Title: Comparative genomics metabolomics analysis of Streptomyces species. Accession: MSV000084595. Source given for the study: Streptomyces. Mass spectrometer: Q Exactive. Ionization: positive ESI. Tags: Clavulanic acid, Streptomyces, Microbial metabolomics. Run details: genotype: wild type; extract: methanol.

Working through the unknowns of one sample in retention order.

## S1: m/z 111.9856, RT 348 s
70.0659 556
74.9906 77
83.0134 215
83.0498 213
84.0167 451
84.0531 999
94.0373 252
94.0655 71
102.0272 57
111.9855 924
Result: No confident formula. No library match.

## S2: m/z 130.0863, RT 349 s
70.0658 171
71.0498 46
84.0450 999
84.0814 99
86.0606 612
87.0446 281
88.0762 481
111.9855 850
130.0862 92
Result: Likely formula C6H11NO2 ([M+H]+, ion C6H12NO2+). Confidence 0.82.
Peaks: m/z 130.0862 precursor | m/z 88.0762 C4H10NO+ (loss of C2H2O) | m/z 87.0446 C4H7O2+ (loss of C2H5N) | m/z 86.0606 C4H8NO+ (loss of C2H4O) | m/z 84.0814 C5H10N+ (loss of CH2O2) | m/z 84.0450 C4H6NO+ (loss of C2H6O) | m/z 71.0498 C4H7O+ (loss of C2H5NO) | m/z 70.0658 C4H8N+ (loss of C2H4O2)

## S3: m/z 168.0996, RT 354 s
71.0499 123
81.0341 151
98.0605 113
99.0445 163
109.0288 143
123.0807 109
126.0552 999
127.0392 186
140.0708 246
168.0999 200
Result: Ion formula probably C7H15NNaO2+. Another ion of the same compound would help confirm this. Much of the strong signal is not assigned to this ion.

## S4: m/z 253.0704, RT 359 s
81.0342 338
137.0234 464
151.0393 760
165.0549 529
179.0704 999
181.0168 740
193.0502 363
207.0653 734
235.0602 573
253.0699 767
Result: Likely formula C12H12O6 ([M+H]+, ion C12H13O6+). Confidence 0.80.
Peaks: m/z 253.0699 precursor | m/z 235.0602 C12H11O5+ (loss of H2O) | m/z 207.0653 C11H11O4+ (loss of CH2O2) | m/z 193.0502 C10H9O4+ (loss of C2H4O2) | m/z 179.0704 C10H11O3+ (loss of C2H2O3) | m/z 165.0549 C9H9O3+ (loss of C3H4O3) | m/z 151.0393 C8H7O3+ | m/z 137.0234 C7H5O3+ | m/z 81.0342 C5H5O+

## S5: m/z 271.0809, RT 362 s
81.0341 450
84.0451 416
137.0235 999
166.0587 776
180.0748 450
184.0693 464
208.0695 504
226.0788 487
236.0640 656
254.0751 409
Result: Low-mass fragments fit 81.0341 C5H5O+. No confident formula. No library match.

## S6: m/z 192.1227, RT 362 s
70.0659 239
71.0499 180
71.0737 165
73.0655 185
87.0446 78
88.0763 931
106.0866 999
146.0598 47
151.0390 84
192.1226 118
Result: Likely formula C8H17NO4 ([M+H]+, ion C8H18NO4+). Confidence 0.87.
Peaks: m/z 192.1226 precursor | m/z 106.0866 C4H12NO2+ (loss of C4H6O2) | m/z 88.0763 C4H10NO+ | m/z 87.0446 C4H7O2+ | m/z 73.0655 C4H9O+ | m/z 71.0499 C4H7O+ | m/z 70.0659 C4H8N+

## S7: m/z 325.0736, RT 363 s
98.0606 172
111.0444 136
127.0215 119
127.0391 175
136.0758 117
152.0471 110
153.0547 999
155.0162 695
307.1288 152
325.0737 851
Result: Low-mass fragments fit 153.0547 C8H9O3+, 127.0391 C6H7O3+, 111.0444 C6H7O2+, 98.0606 C5H8NO+. No confident formula. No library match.

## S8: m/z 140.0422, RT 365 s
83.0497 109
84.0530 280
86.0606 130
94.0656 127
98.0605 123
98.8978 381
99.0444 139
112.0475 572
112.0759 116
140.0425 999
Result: Losses from the precursor: CO to 112.0475. Low-mass fragments fit 94.0656 C6H8N+. No confident formula. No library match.

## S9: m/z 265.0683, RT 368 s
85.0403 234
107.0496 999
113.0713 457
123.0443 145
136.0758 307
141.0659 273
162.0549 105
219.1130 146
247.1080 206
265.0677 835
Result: Formula candidates: C9H17N2O3S2+, score 0.54. The first would be C9H16N2O3S2 as [M+H]+. Under C9H17N2O3S2+: fragments: 141.0659 C6H9N2O2+, 136.0758 C8H10NO+, 123.0443 C7H7O2+, 113.0713 C5H9N2O+, 107.0496 C7H7O+, 85.0403 C3H5N2O+. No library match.

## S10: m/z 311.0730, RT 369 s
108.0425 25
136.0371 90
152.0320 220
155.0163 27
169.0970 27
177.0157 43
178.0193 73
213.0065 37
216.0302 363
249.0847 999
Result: Composition C12H16NaO8+; not identified further. This scan alone may not settle the call. Much of the strong signal is not assigned to this ion.

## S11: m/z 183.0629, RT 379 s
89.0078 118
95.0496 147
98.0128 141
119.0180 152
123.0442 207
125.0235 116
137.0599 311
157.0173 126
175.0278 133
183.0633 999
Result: Ion formula probably C7H12NaO4+. Another ion of the same compound would help confirm this.

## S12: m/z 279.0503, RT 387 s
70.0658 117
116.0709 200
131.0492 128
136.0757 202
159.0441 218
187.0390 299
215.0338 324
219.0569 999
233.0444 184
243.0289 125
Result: Losses from the precursor: 2 H2O to 243.0289, CH2O2 to 233.0444, CH2O2 + H2O to 215.0338. Low-mass fragments fit 116.0709 C5H10NO2+. No confident formula. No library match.

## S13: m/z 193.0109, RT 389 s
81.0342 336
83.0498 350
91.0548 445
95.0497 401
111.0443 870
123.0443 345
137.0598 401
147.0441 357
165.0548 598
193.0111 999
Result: No confident formula. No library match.

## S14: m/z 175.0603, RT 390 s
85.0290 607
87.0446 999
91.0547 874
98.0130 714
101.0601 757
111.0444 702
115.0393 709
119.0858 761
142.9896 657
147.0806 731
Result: Composition C7H11O5+; not identified further.

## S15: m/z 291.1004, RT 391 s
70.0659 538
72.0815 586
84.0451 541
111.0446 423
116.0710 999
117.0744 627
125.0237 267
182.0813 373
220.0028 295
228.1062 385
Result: Low-mass fragments fit 125.0237 C6H5O3+, 116.0710 C5H10NO2+, 111.0446 C6H7O2+. No confident formula. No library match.

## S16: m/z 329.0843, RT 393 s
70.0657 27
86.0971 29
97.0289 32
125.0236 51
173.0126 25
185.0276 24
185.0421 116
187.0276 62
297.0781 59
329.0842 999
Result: Low-mass fragments fit 125.0236 C6H5O3+, 97.0289 C5H5O2+, 70.0657 C4H8N+. Often a marker: 70.0657 (proline immonium); isomers are possible. No confident formula. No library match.

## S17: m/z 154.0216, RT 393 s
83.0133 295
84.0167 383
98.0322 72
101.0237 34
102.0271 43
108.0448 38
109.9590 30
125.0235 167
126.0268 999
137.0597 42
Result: Losses from the precursor: CO to 126.0268. No confident formula. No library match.

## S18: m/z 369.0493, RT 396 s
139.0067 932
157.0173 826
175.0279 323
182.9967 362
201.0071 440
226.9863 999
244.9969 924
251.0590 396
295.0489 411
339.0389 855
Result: Losses from the precursor: CH2O to 339.0389, C2H2O3 to 295.0489. No confident formula. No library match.

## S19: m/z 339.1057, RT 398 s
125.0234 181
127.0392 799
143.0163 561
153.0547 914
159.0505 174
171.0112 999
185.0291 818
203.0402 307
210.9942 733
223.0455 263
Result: Low-mass fragments fit 153.0547 C8H9O3+, 127.0392 C6H7O3+, 125.0234 C6H5O3+. No confident formula. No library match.

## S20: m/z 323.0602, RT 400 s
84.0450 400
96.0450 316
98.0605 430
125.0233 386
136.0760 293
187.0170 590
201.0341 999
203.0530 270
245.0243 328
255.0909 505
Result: Low-mass fragments fit 125.0233 C6H5O3+, 98.0605 C5H8NO+, 96.0450 C5H6NO+, 84.0450 C4H6NO+. Often a marker: 84.0450 (glutamate or glutamine fragment); isomers are possible. No confident formula. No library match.

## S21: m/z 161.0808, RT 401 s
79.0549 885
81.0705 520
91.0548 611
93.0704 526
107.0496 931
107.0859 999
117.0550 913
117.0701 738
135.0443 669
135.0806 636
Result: Ion formula probably C7H13O4+.

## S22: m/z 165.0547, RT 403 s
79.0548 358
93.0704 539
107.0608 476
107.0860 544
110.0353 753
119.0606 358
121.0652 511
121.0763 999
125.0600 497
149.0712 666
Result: Losses from the precursor: CO2 to 121.0652, C3H2O3 to 79.0548. Low-mass fragments fit 125.0600 C7H9O2+, 121.0652 C8H9O+, 119.0606 C7H7N2+, 110.0353 C4H4N3O+, 107.0608 C6H7N2+, 93.0704 C7H9+, 79.0548 C6H7+. No confident formula. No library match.

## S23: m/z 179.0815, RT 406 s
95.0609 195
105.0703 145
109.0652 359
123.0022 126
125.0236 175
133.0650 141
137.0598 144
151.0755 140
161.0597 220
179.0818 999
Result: Ion formula probably C9H11N2O2+. Confidence 0.84.
Peaks: m/z 179.0818 precursor | m/z 137.0598 C8H9O2+ (loss of CH2N2) | m/z 109.0652 C7H9O+ (loss of C2H2N2O) | m/z 105.0703 C8H9+ (loss of CH2N2O2) | m/z 95.0609 C5H7N2+ (loss of C4H4O2)

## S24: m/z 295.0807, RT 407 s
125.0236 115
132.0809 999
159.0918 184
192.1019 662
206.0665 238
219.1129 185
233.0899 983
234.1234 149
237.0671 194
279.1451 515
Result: Low-mass fragments fit 159.0918 C10H11N2+, 132.0809 C9H10N+, 125.0236 C6H5O3+. Often a marker: 159.0918 (tryptophan immonium); isomers are possible. No confident formula. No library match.

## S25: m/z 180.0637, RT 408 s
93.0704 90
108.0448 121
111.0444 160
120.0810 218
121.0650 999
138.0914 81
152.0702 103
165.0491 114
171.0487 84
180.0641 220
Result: Losses from the precursor: CO to 152.0702. Low-mass fragments fit 111.0444 C6H7O2+, 108.0448 C6H6NO+. No confident formula. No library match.

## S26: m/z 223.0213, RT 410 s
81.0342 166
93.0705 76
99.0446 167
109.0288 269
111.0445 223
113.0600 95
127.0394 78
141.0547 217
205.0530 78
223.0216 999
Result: Ion formula probably C8H8NaO6+. Confidence 0.54.
Peaks: m/z 223.0216 precursor | m/z 127.0394 C6H7O3+ (loss of C2HNaO3) | m/z 111.0445 C6H7O2+ | m/z 109.0288 C6H5O2+ | m/z 99.0446 C5H7O2+ | m/z 81.0342 C5H5O+

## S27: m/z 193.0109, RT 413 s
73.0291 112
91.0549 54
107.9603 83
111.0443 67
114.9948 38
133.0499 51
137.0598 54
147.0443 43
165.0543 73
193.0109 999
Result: Composition C7H6NaO5+; not identified further. Another ion of the same compound would help confirm this.

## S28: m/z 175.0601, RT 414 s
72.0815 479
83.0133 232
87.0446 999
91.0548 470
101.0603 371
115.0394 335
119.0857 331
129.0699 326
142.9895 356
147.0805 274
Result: Composition C7H11O5+; not identified further.

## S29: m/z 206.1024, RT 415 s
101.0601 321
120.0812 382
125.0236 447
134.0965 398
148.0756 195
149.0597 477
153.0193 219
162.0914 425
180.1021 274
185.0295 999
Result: Ion formula probably C8H16NO5+. Another ion of the same compound would help confirm this. Much of the strong signal is not assigned to this ion.

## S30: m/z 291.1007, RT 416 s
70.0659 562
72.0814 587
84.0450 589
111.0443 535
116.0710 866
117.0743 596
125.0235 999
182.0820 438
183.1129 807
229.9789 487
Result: Low-mass fragments fit 125.0235 C6H5O3+, 116.0710 C5H10NO2+, 111.0443 C6H7O2+, 84.0450 C4H6NO+. Often a marker: 84.0450 (glutamate or glutamine fragment); isomers are possible. Formula candidates: C11H19N2O5S+, score 0.25. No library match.

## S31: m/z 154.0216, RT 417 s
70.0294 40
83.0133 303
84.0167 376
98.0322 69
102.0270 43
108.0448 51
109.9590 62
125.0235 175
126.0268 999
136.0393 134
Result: Losses from the precursor: CO to 126.0268. Low-mass fragments fit 108.0448 C6H6NO+. No confident formula. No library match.

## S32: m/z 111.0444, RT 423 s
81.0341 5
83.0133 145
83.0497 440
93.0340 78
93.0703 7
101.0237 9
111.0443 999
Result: Ion formula probably C6H7O2+. Possibly formed in the source. Confidence 0.71.
Peaks: m/z 111.0443 precursor | m/z 93.0340 C6H5O+ (loss of H2O) | m/z 83.0497 C5H7O+ (loss of CO) | m/z 83.0133 C4H3O2+ (loss of C2H4)

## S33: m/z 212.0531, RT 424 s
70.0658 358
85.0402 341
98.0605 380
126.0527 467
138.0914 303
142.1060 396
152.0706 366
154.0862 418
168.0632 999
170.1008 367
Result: Ion formula probably C7H11NNaO5+. Another ion of the same compound would help confirm this.

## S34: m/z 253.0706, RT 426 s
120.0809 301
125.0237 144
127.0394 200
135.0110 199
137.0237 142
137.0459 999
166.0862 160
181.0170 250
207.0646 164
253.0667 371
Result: Losses from the precursor: CH2O2 to 207.0646. Low-mass fragments fit 137.0459 C5H5N4O+, 127.0394 C6H7O3+, 125.0237 C6H5O3+. No confident formula. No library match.
